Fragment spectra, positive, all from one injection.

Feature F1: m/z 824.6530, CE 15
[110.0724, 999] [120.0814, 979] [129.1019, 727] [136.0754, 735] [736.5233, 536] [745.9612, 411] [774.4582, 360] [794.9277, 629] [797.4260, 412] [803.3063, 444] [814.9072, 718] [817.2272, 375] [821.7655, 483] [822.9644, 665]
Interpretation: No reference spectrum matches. No confident formula. The spectrum may be mixed. Retention time: 619 s.

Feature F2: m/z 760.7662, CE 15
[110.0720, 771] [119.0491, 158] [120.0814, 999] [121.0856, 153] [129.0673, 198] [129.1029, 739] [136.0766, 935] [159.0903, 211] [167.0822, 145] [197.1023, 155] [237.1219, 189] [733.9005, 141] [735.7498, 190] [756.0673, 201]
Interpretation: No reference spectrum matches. No confident formula. The spectrum may be mixed. Retention time: 622 s.

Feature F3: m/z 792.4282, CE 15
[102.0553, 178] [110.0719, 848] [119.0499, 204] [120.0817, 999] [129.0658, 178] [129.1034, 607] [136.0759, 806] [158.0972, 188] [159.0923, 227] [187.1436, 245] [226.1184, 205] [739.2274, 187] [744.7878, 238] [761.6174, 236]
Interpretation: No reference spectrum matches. No confident formula. The spectrum may be mixed. Retention time: 622 s.

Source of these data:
MS platform: Waters SYNAPT G2-S
